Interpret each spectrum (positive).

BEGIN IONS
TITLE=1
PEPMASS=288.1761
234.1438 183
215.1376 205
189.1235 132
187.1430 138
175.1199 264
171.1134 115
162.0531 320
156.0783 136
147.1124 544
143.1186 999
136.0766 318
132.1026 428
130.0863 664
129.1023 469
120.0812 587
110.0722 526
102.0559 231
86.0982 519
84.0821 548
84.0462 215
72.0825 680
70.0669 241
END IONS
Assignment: Mass differences fit 3 H2O to 234.1438. Small ions: 171.1134 C8H15N2O2+, 143.1186 C7H15N2O+, 132.1026 C6H14NO2+. tR 2.7 min.

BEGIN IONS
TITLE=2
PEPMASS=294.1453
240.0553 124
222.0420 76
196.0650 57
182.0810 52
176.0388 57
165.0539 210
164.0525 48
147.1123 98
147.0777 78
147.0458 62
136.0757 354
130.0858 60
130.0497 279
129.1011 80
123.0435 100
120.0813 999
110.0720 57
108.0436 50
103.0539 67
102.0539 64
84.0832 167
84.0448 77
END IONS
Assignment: [M+H]+ of C14H19N3O4; probably Phe-Gln, NC(=O)CCC(NC(=O)C(N)Cc1ccccc1)C(=O)O or a near isomer. tR 1.1 min.
Candidates for C14H19N3O4 [M+H]+, with the chance of each: Phe-Gln, NC(=O)CCC(NC(=O)C(N)Cc1ccccc1)C(=O)O 81% | not listed 19%
Peak assignments: 84.0448 = C4H6NO+ | 103.0539 = C8H7+ (C6H13N3O4 lost) | 108.0436 = C6H6NO+ (C8H14N2O3 lost) | 110.0720 = C5H8N3+ (C9H12O4 lost) | 123.0435 = C7H7O2+ (C7H13N3O2 lost) | 130.0497 = C5H8NO3+ (C9H12N2O lost) | 130.0858 = C6H12NO2+ (C8H8N2O2 lost) | 147.0777 = C5H11N2O3+ (C9H9NO lost) | 147.1123 = C6H15N2O2+ (C8H5NO2 lost) | 165.0539 = C7H7N3O2+• | 182.0810 = C9H12NO3+ (C5H8N2O lost)

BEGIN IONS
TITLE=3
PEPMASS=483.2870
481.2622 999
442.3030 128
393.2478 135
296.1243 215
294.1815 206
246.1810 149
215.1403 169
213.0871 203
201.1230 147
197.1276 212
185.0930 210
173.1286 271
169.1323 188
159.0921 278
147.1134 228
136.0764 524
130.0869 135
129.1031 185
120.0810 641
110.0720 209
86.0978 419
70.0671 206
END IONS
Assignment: Small ions: 173.1286 C8H17N2O2+, 159.0921 C10H11N2+, 147.1134 C6H15N2O2+, 130.0869 C6H12NO2+. Commonly read as 159.0921 (tryptophan immonium), though other structures fit. tR 3.5 min.

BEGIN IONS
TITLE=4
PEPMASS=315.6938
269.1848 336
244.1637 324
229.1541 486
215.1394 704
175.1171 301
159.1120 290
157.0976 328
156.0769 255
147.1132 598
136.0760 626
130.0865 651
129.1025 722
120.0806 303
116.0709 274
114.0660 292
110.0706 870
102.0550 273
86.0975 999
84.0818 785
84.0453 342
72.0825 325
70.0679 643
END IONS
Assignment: Small ions: 114.0660 C4H8N3O+, 102.0550 C4H8NO2+. tR 2.9 min.

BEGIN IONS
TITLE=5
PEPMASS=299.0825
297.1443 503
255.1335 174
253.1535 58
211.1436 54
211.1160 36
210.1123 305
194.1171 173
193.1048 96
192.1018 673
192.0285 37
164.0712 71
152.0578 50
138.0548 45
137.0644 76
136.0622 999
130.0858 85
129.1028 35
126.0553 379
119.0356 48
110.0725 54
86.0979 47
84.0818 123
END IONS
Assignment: Small ions: 126.0553 C6H8NO2+. tR 2.6 min.

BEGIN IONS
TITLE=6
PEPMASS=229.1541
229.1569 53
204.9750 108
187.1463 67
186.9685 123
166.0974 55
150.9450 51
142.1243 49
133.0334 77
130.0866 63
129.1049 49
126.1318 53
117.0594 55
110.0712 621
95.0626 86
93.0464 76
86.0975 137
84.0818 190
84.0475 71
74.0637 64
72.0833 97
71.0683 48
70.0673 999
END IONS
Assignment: C11H21N2O3+; most likely C11H20N2O3 as [M+H]+. No structure assigned. Much of the strong signal is not assigned to this ion. tR 2.3 min.

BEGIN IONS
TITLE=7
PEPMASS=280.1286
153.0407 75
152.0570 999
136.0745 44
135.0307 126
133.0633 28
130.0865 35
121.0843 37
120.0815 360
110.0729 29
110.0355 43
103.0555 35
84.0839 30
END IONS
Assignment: The ion is C13H18N3O4+. tR 0.9 min.

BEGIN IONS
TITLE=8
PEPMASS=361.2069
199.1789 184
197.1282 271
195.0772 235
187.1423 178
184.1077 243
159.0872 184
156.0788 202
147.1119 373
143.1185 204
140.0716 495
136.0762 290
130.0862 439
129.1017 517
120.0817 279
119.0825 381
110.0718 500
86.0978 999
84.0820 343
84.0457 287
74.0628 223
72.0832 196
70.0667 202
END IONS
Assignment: C15H29N4O6+; most likely C15H28N4O6 as [M+H]+. No structure assigned. tR 2.7 min.
Peak assignments: 110.0718 = C5H8N3+ | 119.0825 = C4H11N2O2+ | 130.0862 = C6H12NO2+ | 140.0716 = C7H10NO2+ | 143.1185 = C7H15N2O+ | 159.0872 = C5H11N4O2+ | 184.1077 = C8H14N3O2+ (C7H15NO4 lost) | 195.0772 = C9H11N2O3+ (C6H18N2O3 lost) | 197.1282 = C10H17N2O2+ (C5H12N2O4 lost)

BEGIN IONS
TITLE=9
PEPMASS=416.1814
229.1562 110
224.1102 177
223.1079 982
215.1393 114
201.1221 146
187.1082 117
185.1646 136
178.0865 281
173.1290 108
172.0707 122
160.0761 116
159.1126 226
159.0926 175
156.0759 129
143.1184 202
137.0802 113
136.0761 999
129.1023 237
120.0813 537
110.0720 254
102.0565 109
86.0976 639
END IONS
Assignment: C21H26N3O6+; most likely C21H25N3O6 as [M+H]+. No structure assigned. tR 3.5 min.
Candidates for C21H25N3O6 [M+H]+, with the chance of each: Ser-Tyr-Phe, NC(CO)C(=O)NC(Cc1ccc(O)cc1)C(=O)NC(Cc1ccccc1)C(=O)O 13% | Tyr-Ser-Phe, NC(Cc1ccc(O)cc1)C(=O)NC(CO)C(=O)NC(Cc1ccccc1)C(=O)O 4% | not listed 83%
Peak assignments: 110.0720 = C5H8N3+ | 143.1184 = C7H15N2O+ | 159.0926 = C10H11N2+ | 159.1126 = C7H15N2O2+ | 160.0761 = C10H10NO+ | 173.1290 = C8H17N2O2+ | 178.0865 = C10H12NO2+ | 187.1082 = C8H15N2O3+ | 215.1393 = C10H19N2O3+ | 223.1079 = C11H15N2O3+ (C10H11NO3 lost)

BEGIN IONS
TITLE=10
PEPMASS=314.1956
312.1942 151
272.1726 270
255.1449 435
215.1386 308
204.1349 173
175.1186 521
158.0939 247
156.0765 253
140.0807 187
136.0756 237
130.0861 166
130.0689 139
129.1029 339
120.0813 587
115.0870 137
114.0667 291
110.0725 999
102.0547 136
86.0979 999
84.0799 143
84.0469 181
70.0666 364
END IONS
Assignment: Ion formula probably C16H28NO5+. The call may need more than this one scan. tR 3.3 min.

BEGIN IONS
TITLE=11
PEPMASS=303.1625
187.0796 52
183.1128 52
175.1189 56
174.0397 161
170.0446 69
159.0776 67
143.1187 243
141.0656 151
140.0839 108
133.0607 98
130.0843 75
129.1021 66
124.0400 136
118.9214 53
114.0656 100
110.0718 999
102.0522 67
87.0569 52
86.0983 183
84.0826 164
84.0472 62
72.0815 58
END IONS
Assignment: Small ions: 110.0718 C5H8N3+, 72.0815 C4H10N+. Commonly read as 110.0718 (histidine immonium), though other structures fit. tR 0.9 min.

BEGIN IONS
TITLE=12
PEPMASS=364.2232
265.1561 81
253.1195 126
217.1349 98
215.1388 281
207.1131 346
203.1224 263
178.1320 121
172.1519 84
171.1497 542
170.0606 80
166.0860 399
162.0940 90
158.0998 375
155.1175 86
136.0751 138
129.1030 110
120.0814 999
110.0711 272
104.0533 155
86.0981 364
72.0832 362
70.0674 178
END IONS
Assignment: C19H30N3O4+; most likely C19H29N3O4 as [M+H]+. No structure assigned. tR 3.6 min.
Peak assignments: 110.0711 = C5H8N3+ | 155.1175 = C8H15N2O+ | 166.0860 = C9H12NO2+ (C10H18N2O2 lost) | 170.0606 = C11H8NO+ (C8H22N2O3 lost) | 171.1497 = C9H19N2O+ (C10H11NO3 lost) | 207.1131 = C11H15N2O2+ (C8H15NO2 lost) | 215.1388 = C10H19N2O3+ (C9H11NO lost) | 217.1349 = C13H17N2O+ (C6H13NO3 lost) | 253.1195 = C12H17N2O4+ (C7H13N lost) | 265.1561 = C14H21N2O3+ (C5H9NO lost)

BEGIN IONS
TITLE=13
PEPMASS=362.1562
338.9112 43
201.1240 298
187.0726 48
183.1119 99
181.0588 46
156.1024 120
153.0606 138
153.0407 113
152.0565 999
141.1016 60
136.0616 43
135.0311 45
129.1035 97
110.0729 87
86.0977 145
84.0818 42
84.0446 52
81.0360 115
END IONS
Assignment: C14H24N3O8+; most likely C14H23N3O8 as [M+H]+. No structure assigned. This scan alone may not settle the call. tR 1.4 min.
Peak assignments: 84.0446 = C4H6NO+ | 84.0818 = C5H10N+ | 136.0616 = C4H10NO4+ | 141.1016 = C7H13N2O+ | 152.0565 = C4H10NO5+ | 156.1024 = C8H14NO2+ | 187.0726 = C7H11N2O4+ (C7H13NO4 lost) | 201.1240 = C9H17N2O3+ (C5H7NO5 lost)

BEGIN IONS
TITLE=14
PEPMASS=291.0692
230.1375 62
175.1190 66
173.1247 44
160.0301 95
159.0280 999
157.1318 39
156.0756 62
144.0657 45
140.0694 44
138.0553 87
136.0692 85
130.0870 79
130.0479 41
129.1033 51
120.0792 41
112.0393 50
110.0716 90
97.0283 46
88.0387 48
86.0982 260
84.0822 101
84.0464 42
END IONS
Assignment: Ion formula probably C10H12N4NaO5+. Another ion of the same compound would help confirm this. tR 0.9 min.
Peak assignments: 88.0387 = C3H6NO2+ | 97.0283 = C5H5O2+ (C5H7N4NaO3 lost) | 110.0716 = C5H8N3+ (C5H4NNaO5 lost) | 112.0393 = C5H6NO2+ (C5H6N3NaO3 lost) | 138.0553 = C7H8NO2+ (C3H4N3NaO3 lost) | 144.0657 = C6H10NO3+ (C4H2N3NaO2 lost) | 159.0280 = C5H4N4NaO+ (C5H8O4 lost)

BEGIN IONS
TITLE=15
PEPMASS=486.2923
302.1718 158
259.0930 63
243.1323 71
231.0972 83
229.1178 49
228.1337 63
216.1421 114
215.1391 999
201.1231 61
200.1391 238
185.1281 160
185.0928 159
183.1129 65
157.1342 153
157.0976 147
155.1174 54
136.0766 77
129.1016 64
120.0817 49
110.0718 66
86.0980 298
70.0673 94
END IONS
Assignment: C22H40N5O7+; most likely C22H39N5O7 as [M+H]+. No structure assigned. tR 3.3 min.
Peak assignments: 110.0718 = C5H8N3+ | 155.1174 = C8H15N2O+ | 157.0976 = C7H13N2O2+ | 157.1342 = C8H17N2O+ | 183.1129 = C9H15N2O2+ | 185.0928 = C8H13N2O3+ | 185.1281 = C9H17N2O2+ | 200.1391 = C9H18N3O2+ | 201.1231 = C9H17N2O3+ | 215.1391 = C10H19N2O3+ | 231.0972 = C9H15N2O5+ | 259.0930 = C10H15N2O6+ | 302.1718 = C13H24N3O5+ (C9H16N2O2 lost)

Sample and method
Organism: Mus musculus
Instrument: maXis
Study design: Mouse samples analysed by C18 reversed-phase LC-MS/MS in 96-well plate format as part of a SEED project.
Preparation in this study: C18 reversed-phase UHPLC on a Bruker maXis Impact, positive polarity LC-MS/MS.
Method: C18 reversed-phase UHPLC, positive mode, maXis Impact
Data set: SEED - select analysis files
Repository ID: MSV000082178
